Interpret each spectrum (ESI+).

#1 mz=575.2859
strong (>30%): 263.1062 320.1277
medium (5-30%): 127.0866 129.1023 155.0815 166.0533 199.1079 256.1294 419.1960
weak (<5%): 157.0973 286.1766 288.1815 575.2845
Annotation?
Low-mass fragments fit 155.0815 C7H11N2O2+, 129.1023 C6H13N2O+, 127.0866 C6H11N2O+. Retention 2.4 min.

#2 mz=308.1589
strong (>30%): 195.0742 [C7H12N2NaO3+ (C6H11NO lost)]
medium (5-30%): 84.0808 [C5H10N+] 98.0213 [C2H5NNaO2+] 120.0808 [C8H10N+ (C5H13N2NaO4 lost)] 308.1584 [C13H23N3NaO4+ precursor]
weak (<5%): 70.0652 85.0842 86.0965 154.0840 177.0637 191.1181 216.1424 244.1736
Best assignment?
Ion formula probably C13H23N3NaO4+. This spectrum alone may not be enough to confirm it. Confidence 0.55. Retention 2.5 min.

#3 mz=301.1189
strong (>30%): 70.0647 [C4H8N+] 130.0648 [C9H8N+ (C7H9NO4 lost)] 168.0807 [C12H10N+ (C4H7NO4 lost)] 180.0809 [C13H10N+ (C3H7NO4 lost)] 182.0834 [C12H10N2+•] 182.0969 [C13H12N+ (C3H5NO4 lost)] 183.0917 [C12H11N2+ (C4H6O4 lost)] 185.9723 208.0759 [C14H10NO+ (C2H7NO3 lost)] 210.0917 [C14H12NO+ (C2H5NO3 lost)] 228.0905 254.0820 [C15H12NO3+ (CH5NO lost)] 301.1201 [C16H17N2O4+ precursor]
medium (5-30%): 81.0332 [C5H5O+] 86.0596 [C4H8NO+] 86.0959 97.0280 [C5H5O2+] 108.0440 [C6H6NO+ (C10H11NO3 lost)] 116.0701 [C5H10NO2+ (C11H7NO2 lost)] 127.0863 [C6H11N2O+ (C10H6O3 lost)] 144.0806 [C10H10N+ (C6H7NO4 lost)] 146.0598 [C9H8NO+ (C7H9NO3 lost)] 156.0805 [C11H10N+ (C5H7NO4 lost)] 158.1172 167.0728 [C12H9N+•] 170.0964 [C12H12N+ (C4H5NO4 lost)] 181.0760 [C12H9N2+ (C4H8O4 lost)] 188.0708 [C11H10NO2+ (C5H7NO2 lost)] 192.0807 [C14H10N+ (C2H7NO4 lost)] 194.0966 [C14H12N+ (C2H5NO4 lost)] 195.0920 [C13H11N2+ (C3H6O4 lost)] 196.0997 [C13H12N2+•] 209.1077 [C14H13N2+ (C2H4O4 lost)] 236.0715 [C15H10NO2+ (CH7NO2 lost)] 237.1026 [C15H13N2O+ (CH2O2 + H2O lost)] 255.1136 [C15H15N2O2+ (CH2O2 lost)]
Best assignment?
Likely formula C16H16N2O4 ([M+H]+, ion C16H17N2O4+). Confidence 0.76. Retention 2.5 min.

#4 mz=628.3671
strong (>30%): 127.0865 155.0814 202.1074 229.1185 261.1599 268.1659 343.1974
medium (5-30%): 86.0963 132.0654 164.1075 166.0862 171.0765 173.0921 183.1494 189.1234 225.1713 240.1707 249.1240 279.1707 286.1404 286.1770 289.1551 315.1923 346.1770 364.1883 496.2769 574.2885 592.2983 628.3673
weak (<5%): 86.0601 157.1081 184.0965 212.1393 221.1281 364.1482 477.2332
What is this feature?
Low-mass fragments fit 173.0921 C7H13N2O3+, 171.0765 C7H11N2O3+, 164.1075 C10H14NO+, 155.0814 C7H11N2O2+, 132.0654 C5H10NO3+, 127.0865 C6H11N2O+, 86.0963 C5H12N+. Retention 2.5 min.

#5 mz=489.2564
strong (>30%): 70.0651 [C4H8N+] 187.1079 [C8H15N2O3+] 188.1110 200.1283 [C10H18NO3+] 221.1287 [C12H17N2O2+] 222.1320 249.1237 [C13H17N2O3+] 250.1269 322.1400 [C17H22O6+•] 323.1431 436.2266
medium (5-30%): 71.0685 72.0808 [C4H10N+] 86.0963 [C5H12N+] 96.0444 [C5H6NO+] 127.0866 [C6H11N2O+] 129.1023 [C6H13N2O+] 155.0815 [C7H11N2O2+] 164.1072 [C10H14NO+] 165.1105 201.1316 205.0973 [C11H13N2O2+] 206.1005 218.1389 [C10H20NO4+] 219.1422 229.1550 [C11H21N2O3+] 234.0955 239.1396 [C12H19N2O3+] 240.1425 244.1294 [C10H18N3O4+] 245.1323 [C19H17+] 267.1342 [C13H19N2O4+] 268.1373 285.1455 [C13H21N2O5+] 286.1479 286.1774
Which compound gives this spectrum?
Ion formula probably C21H37N4O9+. A better scan would help confirm this. Confidence 0.73. Retention 2.4 min.

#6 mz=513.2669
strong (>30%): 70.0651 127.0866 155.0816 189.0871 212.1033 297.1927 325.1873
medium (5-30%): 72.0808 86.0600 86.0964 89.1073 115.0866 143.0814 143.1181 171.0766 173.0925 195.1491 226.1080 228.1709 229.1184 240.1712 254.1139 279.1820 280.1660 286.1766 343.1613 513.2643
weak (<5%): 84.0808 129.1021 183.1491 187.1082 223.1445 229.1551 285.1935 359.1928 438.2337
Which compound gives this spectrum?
Formula candidates: C22H37N6O8+, score 0.27. Low-mass fragments fit 173.0925 C7H13N2O3+, 171.0766 C7H11N2O3+, 155.0816 C7H11N2O2+, 143.1181 C7H15N2O+, 143.0814 C6H11N2O2+, 127.0866 C6H11N2O+, 115.0866 C5H11N2O+, 89.1073 C4H13N2+, 86.0964 C5H12N+, 86.0600 C4H8NO+, 72.0808 C4H10N+, 70.0651 C4H8N+. Retention 2.4 min.

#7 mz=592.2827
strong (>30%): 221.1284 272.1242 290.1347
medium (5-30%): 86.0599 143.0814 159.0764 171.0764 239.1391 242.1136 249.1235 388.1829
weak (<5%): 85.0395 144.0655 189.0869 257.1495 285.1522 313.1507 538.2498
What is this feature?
Formula candidates: C24H42N5O12+, score 0.14. Low-mass fragments fit 171.0764 C7H11N2O3+, 159.0764 C6H11N2O3+, 143.0814 C6H11N2O2+, 86.0599 C4H8NO+. Retention 2.5 min.

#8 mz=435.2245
strong (>30%): 70.0650 [C4H8N+] 164.1070 [C10H14NO+] 187.1079 [C8H15N2O3+] 205.0974 [C11H13N2O2+] 221.1288 [C12H17N2O2+] 249.1238 [C13H17N2O3+ (C8H14N2O3 lost)] 322.1403 [C15H20N3O5+ (C6H11NO lost)]
medium (5-30%): 72.0806 [C4H10N+] 96.0442 [C5H6NO+] 108.0443 [C6H6NO+] 127.0864 [C6H11N2O+] 130.0651 [C9H8N+] 132.0653 [C5H10NO3+] 233.0924 [C12H13N2O3+] 435.2260 [C21H31N4O6+ precursor]
weak (<5%): 69.0332 69.0696 81.0332 [C5H5O+] 86.0961 [C5H12N+] 104.0528 116.0703 136.0392 166.0535 175.1186 181.0967 189.0875 193.1337 [C11H17N2O+] 205.1189 221.1542 222.1322 227.1030 249.1531 258.1623 262.1075 286.1534 312.1892
What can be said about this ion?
Likely formula C21H30N4O6 ([M+H]+, ion C21H31N4O6+). A better scan would help confirm this. Confidence 0.83. Retention 2.4 min.

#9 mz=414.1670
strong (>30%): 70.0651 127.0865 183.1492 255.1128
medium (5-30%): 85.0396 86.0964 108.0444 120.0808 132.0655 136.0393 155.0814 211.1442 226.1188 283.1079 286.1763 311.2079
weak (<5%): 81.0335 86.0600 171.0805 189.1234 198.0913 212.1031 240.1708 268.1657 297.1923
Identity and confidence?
Formula candidates: C21H24N3O6+, score 0.37. Low-mass fragments fit 155.0814 C7H11N2O2+, 132.0655 C5H10NO3+, 127.0865 C6H11N2O+, 120.0808 C8H10N+, 108.0444 C6H6NO+, 86.0964 C5H12N+, 85.0396 C3H5N2O+, 70.0651 C4H8N+. Retention 2.5 min.

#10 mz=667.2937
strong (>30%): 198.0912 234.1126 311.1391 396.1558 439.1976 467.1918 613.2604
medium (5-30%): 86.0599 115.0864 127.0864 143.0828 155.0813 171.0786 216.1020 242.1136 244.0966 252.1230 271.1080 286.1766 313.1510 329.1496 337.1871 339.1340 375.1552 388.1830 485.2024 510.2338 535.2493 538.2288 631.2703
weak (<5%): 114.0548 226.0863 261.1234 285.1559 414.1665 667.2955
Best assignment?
Precursor loses 3 H2O to 613.2604. Low-mass fragments fit 155.0813 C7H11N2O2+, 127.0864 C6H11N2O+, 115.0864 C5H11N2O+, 86.0599 C4H8NO+. Retention 2.5 min.

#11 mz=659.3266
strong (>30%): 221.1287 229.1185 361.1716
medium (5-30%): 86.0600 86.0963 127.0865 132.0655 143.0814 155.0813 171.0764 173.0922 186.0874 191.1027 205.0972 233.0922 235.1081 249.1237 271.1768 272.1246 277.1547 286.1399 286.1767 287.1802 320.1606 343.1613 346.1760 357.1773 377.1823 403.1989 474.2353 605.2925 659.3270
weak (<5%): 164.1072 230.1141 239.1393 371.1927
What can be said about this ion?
Low-mass fragments fit 173.0922 C7H13N2O3+, 171.0764 C7H11N2O3+, 155.0813 C7H11N2O2+, 143.0814 C6H11N2O2+, 132.0655 C5H10NO3+, 127.0865 C6H11N2O+, 86.0963 C5H12N+, 86.0600 C4H8NO+. Retention 2.4 min.

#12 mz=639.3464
strong (>30%): 127.0866 [C6H11N2O+] 155.0815 [C7H11N2O2+] 286.1764
medium (5-30%): 86.0964 [C5H12N+] 229.1549 [C11H21N2O3+] 269.1504 354.1770
weak (<5%): 116.0705 132.1020 226.1186 240.1709 268.1657 [C13H22N3O3+] 326.1820 336.1667
Identity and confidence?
Ion formula probably C28H47N8O9+. Confidence 0.51. Retention 2.5 min.

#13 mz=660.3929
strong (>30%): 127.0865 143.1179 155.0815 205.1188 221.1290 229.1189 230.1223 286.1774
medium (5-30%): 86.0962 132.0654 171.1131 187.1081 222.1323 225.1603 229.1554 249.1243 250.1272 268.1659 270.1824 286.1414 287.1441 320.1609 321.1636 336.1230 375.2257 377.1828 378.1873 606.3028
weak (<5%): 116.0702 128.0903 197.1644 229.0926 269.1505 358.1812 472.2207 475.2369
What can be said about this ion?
Low-mass fragments fit 171.1131 C8H15N2O2+, 155.0815 C7H11N2O2+, 143.1179 C7H15N2O+, 132.0654 C5H10NO3+, 127.0865 C6H11N2O+, 86.0962 C5H12N+. Retention 2.5 min.

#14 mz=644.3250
strong (>30%): 86.0963 [C5H12N+] 132.0655 [C5H10NO3+] 187.1079 [C8H15N2O3+] 286.1405 357.2135 400.1836 [C16H26N5O7+] 485.2717 513.2662 [C22H37N6O8+ (C5H9NO3 lost)]
medium (5-30%): 127.0866 [C6H11N2O+] 155.0815 [C7H11N2O2+] 157.0972 [C7H13N2O2+] 157.1334 [C8H17N2O+] 171.1129 [C8H15N2O2+] 183.1130 [C9H15N2O2+] 228.1347 [C10H18N3O3+] 229.1188 244.1295 [C10H18N3O4+] 272.1245 277.1552 [C15H21N2O3+] 283.1046 [C11H15N4O5+] 301.1147 [C11H17N4O6+] 308.1588 312.1560 313.2241 [C15H29N4O3+] 329.1461 [C13H21N4O6+] 341.2191 [C16H29N4O4+] 343.1609 359.1229 372.1885 [C15H26N5O6+] 382.1735 385.2091 [C17H29N4O6+] 442.2303 468.2458 495.2561 590.2817 644.3232 [C27H46N7O11+ precursor]
Annotation?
Ion formula probably C27H46N7O11+. Another ion of the same compound would help confirm this. Confidence 0.57. Retention 2.5 min.

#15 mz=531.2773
strong (>30%): 86.0963 [C5H12N+] 132.0654 [C5H10NO3+] 212.1030 [C9H14N3O3+] 269.1244 [C11H17N4O4+] 287.1353 [C11H19N4O5+] 354.2135 372.2242 382.2088 400.2192 [C17H30N5O6+ (C5H9NO3 lost)]
medium (5-30%): 74.0599 [C3H8NO+] 86.0599 [C4H8NO+] 131.0815 [C5H11N2O2+] 141.0658 [C6H9N2O2+] 143.1178 [C7H15N2O+] 159.0764 [C6H11N2O3+] 167.0815 [C8H11N2O2+] 169.1335 [C9H17N2O+] 173.0920 [C7H13N2O3+] 185.0920 [C8H13N2O3+] 197.1286 [C10H17N2O2+] 199.1441 [C10H19N2O2+] 200.1282 [C10H18NO3+] 209.1285 [C11H17N2O2+] 224.1030 [C10H14N3O3+] 226.0824 [C9H12N3O4+] 227.1392 [C11H19N2O3+] 229.1189 230.1138 [C9H16N3O4+] 241.1295 [C10H17N4O3+] 245.1497 [C11H21N2O4+] 254.1500 [C12H20N3O3+] 280.1658 [C14H22N3O3+] 298.1765 [C14H24N3O4+] 311.1717 [C14H23N4O4+] 337.1868 355.1974
Best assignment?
Likely formula C22H38N6O9 ([M+H]+, ion C22H39N6O9+). A better scan would help confirm this. Confidence 0.84. Retention 2.5 min.

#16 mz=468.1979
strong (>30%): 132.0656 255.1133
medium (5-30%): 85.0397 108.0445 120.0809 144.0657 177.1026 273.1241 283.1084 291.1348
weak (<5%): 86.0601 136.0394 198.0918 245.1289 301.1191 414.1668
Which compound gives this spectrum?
Formula candidates: C21H30N3O9+, score 0.34. Low-mass fragments fit 144.0657 C6H10NO3+, 132.0656 C5H10NO3+, 120.0809 C8H10N+, 108.0445 C6H6NO+, 85.0397 C3H5N2O+. Retention 2.5 min.

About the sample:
Sample origin: Burkholderia
MS platform: Orbitrap ID-X
Extract: butanol
Medium: 2S4G
Method: Orbitrap ID-X LC-MS/MS
Title: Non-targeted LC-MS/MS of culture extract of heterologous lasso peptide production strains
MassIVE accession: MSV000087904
